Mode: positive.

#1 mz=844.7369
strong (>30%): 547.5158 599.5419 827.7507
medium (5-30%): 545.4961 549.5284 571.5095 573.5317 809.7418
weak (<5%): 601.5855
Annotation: Best ion formula, uncertain: C53H98NO6+. RT 1608 s.

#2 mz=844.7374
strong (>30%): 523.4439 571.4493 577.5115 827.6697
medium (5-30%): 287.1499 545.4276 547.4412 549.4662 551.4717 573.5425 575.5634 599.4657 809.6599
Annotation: Best ion formula, uncertain: C53H98NO6+. Some main peaks are unassigned, so the spectrum may be mixed. RT 1625 s.

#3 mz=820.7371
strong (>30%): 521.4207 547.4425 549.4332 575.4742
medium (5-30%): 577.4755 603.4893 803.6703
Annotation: Ion formula C51H98NO6+; adduct and structure open. A better scan would help confirm this. Some main peaks are unassigned, so the spectrum may be mixed. RT 1627 s.

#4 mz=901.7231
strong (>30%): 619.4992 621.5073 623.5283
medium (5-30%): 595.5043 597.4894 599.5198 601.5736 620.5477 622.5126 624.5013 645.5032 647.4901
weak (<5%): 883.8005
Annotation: Ion formula C57H98NaO6+; adduct and structure open. A better scan would help confirm this. RT 1619 s.

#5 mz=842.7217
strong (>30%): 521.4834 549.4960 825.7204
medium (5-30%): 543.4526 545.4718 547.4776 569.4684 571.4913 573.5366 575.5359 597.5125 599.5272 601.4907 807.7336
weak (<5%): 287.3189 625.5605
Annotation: Best ion formula, uncertain: C53H96NO6+. RT 1593 s.

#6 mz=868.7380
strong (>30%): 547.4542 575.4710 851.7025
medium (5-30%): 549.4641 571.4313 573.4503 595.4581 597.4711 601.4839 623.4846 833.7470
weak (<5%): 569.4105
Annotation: Best ion formula, uncertain: C55H98NO6+. RT 1597 s.

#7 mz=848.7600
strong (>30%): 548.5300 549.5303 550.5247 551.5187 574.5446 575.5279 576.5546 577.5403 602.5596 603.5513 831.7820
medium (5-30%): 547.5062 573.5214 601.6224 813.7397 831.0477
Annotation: Best ion formula, uncertain: C53H100NO6+. The selected precursor is its M+2 isotope peak. RT 1631 s.

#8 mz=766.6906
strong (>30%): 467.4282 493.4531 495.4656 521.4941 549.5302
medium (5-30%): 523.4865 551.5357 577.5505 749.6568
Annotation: Ion formula C47H92NO6+; adduct and structure open. A better scan would help confirm this. RT 1602 s.

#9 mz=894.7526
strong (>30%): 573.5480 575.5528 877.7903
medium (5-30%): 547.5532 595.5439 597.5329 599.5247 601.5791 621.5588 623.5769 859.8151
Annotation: Best ion formula, uncertain: C57H100NO6+. Class: Glycerolipids. RT 1602 s.
Annotated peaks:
- 623.5769: C43H75O2+
- 621.5588: C43H73O2+
- 599.5247: C36H71O6+
- 595.5439: C41H71O2+
- 575.5528: C42H71+
- 573.5480: C38H71NO2+•

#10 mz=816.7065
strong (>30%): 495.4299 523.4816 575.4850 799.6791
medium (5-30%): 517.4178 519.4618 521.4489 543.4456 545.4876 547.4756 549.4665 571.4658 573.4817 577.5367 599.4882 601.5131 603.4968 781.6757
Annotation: Best ion formula, uncertain: C51H94NO6+. RT 1589 s.

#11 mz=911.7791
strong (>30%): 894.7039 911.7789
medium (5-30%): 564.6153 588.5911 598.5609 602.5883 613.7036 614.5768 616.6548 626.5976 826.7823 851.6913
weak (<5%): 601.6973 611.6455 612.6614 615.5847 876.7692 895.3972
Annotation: Best ion formula, uncertain: C57H103N2O6+. Another ion of the same compound would help confirm this. RT 1625 s.

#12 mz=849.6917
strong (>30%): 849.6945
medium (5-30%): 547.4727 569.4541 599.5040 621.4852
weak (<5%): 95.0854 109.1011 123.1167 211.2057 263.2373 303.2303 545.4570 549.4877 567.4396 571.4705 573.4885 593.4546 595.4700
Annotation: Best ion formula, uncertain: C53H94NaO6+. RT 1606 s.
Annotated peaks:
- 849.6945: C53H94NaO6+ (precursor)
- 621.4852: C39H66NaO4+
- 599.5040: C39H67O4+
- 593.4546: C37H62NaO4+
- 573.4885: C37H65O4+
- 549.4877: C35H65O4+
- 547.4727: C35H63O4+
- 545.4570: C35H61O4+
- 303.2303: C18H32NaO2+
- 263.2373: C18H31O+
- 211.2057: C14H27O+
- 123.1167: C9H15+
- 109.1011: C8H13+
- 95.0854: C7H11+

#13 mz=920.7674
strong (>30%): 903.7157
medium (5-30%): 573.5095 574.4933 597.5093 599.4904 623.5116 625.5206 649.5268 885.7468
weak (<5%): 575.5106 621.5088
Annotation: Best ion formula, uncertain: C59H102NO6+. Some main peaks are unassigned, so the spectrum may be mixed. RT 1595 s.

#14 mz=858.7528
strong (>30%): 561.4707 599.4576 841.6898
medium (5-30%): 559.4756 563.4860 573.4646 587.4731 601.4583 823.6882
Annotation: Ion formula C54H100NO6+; adduct and structure open. A better scan would help confirm this. Some main peaks are unassigned, so the spectrum may be mixed. RT 1619 s.

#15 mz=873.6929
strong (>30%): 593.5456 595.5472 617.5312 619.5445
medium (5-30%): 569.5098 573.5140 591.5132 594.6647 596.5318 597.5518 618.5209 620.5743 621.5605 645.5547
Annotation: Ion formula C55H94NaO6+; adduct and structure open. Class: Glycerolipids. A better scan would help confirm this. RT 1590 s.
Annotated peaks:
- 621.5605: C43H73O2+
- 617.5312: C43H69O2+
- 593.5456: C36H74NaO4+
- 591.5132: C41H67O2+
- 569.5098: C42H65+

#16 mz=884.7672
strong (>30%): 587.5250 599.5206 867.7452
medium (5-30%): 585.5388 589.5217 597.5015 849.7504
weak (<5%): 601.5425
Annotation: Best ion formula, uncertain: C56H102NO6+. RT 1621 s.
Annotated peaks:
- 867.7452: C56H99O6+ (NH3 lost)
- 587.5250: C35H71O6+

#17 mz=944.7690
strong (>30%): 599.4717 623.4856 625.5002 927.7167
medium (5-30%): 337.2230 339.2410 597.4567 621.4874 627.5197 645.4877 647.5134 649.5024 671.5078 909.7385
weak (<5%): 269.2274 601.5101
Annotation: Ion formula C61H102NO6+; adduct and structure open. A better scan would help confirm this. RT 1598 s.

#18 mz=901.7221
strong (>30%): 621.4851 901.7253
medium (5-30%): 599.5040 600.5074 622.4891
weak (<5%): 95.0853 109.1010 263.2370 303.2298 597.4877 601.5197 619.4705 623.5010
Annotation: Best ion formula, uncertain: C57H98NaO6+. RT 1610 s.
Annotated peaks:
- 901.7253: C57H98NaO6+ (precursor)
- 601.5197: C39H69O4+
- 599.5040: C39H67O4+
- 597.4877: C39H65O4+
- 303.2298: C18H32NaO2+
- 263.2370: C18H31O+
- 109.1010: C8H13+
- 95.0853: C7H11+

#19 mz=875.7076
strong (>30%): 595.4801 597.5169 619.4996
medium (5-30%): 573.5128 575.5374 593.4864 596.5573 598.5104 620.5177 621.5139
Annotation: Ion formula C55H96NaO6+; adduct and structure open. A better scan would help confirm this. RT 1615 s.

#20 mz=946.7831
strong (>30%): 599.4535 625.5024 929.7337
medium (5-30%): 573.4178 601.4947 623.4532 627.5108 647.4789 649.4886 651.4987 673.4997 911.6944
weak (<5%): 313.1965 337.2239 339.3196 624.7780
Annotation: Best ion formula, uncertain: C61H104NO6+. RT 1612 s.

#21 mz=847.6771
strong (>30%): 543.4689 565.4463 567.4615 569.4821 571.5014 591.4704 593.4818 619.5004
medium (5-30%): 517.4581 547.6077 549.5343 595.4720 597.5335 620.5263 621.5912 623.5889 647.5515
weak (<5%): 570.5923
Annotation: Ion formula C53H92NaO6+; adduct and structure open. A better scan would help confirm this. RT 1589 s.

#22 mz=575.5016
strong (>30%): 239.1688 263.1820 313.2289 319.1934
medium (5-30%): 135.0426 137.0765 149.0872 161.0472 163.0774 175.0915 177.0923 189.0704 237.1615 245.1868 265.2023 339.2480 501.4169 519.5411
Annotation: Best ion formula, uncertain: C37H67O4+. A better scan would help confirm this. RT 1635 s.

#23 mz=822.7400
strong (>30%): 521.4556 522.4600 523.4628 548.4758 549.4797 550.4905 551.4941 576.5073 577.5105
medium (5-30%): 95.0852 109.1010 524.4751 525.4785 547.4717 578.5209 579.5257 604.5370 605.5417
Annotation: Best ion formula, uncertain: C51H98NO6+. The selected precursor is its M+2 isotope peak. RT 1629 s.

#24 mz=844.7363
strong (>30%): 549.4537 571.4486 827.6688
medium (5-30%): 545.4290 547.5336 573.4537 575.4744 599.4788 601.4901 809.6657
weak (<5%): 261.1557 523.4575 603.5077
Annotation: Best ion formula, uncertain: C53H98NO6+. Some main peaks are unassigned, so the spectrum may be mixed. RT 1617 s.

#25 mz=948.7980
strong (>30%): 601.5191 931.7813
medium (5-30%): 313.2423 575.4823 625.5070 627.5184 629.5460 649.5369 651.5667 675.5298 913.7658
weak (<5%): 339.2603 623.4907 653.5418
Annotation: Ion formula C61H106NO6+; adduct and structure open. RT 1636 s.

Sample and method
Organism: Homo sapiens
MS platform: LTQ Velos ETD
Study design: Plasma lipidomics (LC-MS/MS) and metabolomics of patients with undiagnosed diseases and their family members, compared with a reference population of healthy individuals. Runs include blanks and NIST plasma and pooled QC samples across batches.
Material: blood plasma
Clinical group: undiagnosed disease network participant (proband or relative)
Method: LC-MS/MS lipidomics, positive mode
Project: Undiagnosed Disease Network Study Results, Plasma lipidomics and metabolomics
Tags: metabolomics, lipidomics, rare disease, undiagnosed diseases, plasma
